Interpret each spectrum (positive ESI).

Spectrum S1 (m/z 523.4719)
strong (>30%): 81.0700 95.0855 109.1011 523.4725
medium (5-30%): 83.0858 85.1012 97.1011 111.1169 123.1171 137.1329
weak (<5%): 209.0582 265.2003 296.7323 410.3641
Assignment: Ion formula probably C33H63O4+. RT = 5.4 min.
Fragment ions: 523.4725: precursor | 137.1329: C10H17+ | 123.1171: C9H15+ | 111.1169: C8H15+ | 109.1011: C8H13+ | 97.1011: C7H13+ | 95.0855: C7H11+ | 85.1012: C6H13+ | 83.0858: C6H11+ | 81.0700: C6H9+

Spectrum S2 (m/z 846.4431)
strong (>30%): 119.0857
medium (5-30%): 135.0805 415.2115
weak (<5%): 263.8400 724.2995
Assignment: Small ions: 135.0805 C9H11O+, 119.0857 C9H11+. RT = 4.8 min

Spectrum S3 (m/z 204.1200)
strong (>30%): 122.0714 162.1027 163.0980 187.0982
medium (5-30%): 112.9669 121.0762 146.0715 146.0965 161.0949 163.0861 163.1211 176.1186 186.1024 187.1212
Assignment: No annotation. RT = 7.7 min

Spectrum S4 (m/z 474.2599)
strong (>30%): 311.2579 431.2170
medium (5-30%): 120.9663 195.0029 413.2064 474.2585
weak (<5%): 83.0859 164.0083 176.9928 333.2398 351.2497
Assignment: A weak lead: LPE 16:1, C21H42NO7P, [M+Na]+. RT = 4.9 min.
Fragment ions: 474.2585: precursor | 431.2170: C19H37NaO7P+ (loss of C2H5N) | 413.2064: C19H35NaO6P+ (loss of C2H7NO) | 311.2579: C19H35O3+ | 195.0029: C3H9NaO6P+

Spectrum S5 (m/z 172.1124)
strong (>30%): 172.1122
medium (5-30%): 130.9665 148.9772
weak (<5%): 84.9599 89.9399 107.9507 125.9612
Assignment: Likely inorganic or metal-containing ion. RT = 8.1 min

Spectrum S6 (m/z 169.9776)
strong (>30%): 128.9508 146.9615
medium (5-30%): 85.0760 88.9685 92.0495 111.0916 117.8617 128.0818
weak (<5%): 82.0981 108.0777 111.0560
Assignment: Likely inorganic or metal-containing ion. RT = 5.3 min

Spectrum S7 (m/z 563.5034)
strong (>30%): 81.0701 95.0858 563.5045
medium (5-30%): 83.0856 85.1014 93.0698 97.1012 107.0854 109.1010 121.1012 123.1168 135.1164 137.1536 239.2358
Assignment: Ion formula probably C36H67O4+. RT = 5.4 min.
Fragment ions: 563.5045: precursor | 135.1164: C10H15+ | 123.1168: C9H15+ | 121.1012: C9H13+ | 109.1010: C8H13+ | 107.0854: C8H11+ | 97.1012: C7H13+ | 95.0858: C7H11+ | 93.0698: C7H9+ | 85.1014: C6H13+ | 83.0856: C6H11+ | 81.0701: C6H9+

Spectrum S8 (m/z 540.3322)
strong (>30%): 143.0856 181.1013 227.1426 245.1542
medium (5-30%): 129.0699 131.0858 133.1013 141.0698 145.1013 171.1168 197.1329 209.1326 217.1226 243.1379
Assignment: Tentative formulas, best first: C32H46NO6+, score 0.77. Under C32H46NO6+: fragments: 245.1542 C16H21O2+, 243.1379 C16H19O2+, 227.1426 C16H19O+, 217.1226 C14H17O2+, 209.1326 C16H17+, 197.1329 C15H17+, 181.1013 C14H13+, 171.1168 C13H15+, 145.1013 C11H13+, 143.0856 C11H11+, 141.0698 C11H9+, 133.1013 C10H13+, 131.0858 C10H11+, 129.0699 C10H9+. RT = 5.3 min

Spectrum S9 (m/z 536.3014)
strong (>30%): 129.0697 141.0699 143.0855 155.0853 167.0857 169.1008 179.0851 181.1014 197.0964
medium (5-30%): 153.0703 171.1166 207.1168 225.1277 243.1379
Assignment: Ion formula probably C32H42NO6+. RT = 5.3 min.
Fragment ions: 243.1379: C16H19O2+ | 225.1277: C16H17O+ | 207.1168: C16H15+ | 197.0964: C14H13O+ | 181.1014: C14H13+ | 179.0851: C14H11+ | 171.1166: C13H15+ | 169.1008: C13H13+ | 167.0857: C13H11+ | 155.0853: C12H11+ | 153.0703: C12H9+ | 143.0855: C11H11+ | 141.0699: C11H9+ | 129.0697: C10H9+

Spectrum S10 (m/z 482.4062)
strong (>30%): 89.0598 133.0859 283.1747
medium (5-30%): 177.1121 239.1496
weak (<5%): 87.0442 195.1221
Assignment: Likely formula C25H52O7 ([M+NH4]+, ion C25H56NO7+). Likely class: Organooxygen compounds. RT = 5.5 min.
Candidates for C25H52O7 [M+NH4]+, with the chance of each: CCCCCCCCCCCCCOCCOCCOCCOCCOCCOCCO (0.27) | CCCCCCCCCCCC(C)OCCOCCOCCOCCOCCOCCO (in silico) (0.08) | something else (0.65)
Fragment ions: 283.1747: C12H27O7+ | 239.1496: C10H23O6+

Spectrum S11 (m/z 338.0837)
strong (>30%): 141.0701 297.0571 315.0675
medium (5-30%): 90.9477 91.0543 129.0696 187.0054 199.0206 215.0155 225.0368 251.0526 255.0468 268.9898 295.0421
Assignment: Small ions: 141.0701 C11H9+, 129.0696 C10H9+, 91.0543 C7H7+. RT = 5.0 min

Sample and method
Species: Pseudomonas sp. 1606
Mass spectrometer: Q Exactive
Preparation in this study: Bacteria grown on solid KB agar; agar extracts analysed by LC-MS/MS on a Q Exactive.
Sample metadata: time: 24 h
Study: Pseud Bac interaction
Keywords: Bacterial interactions
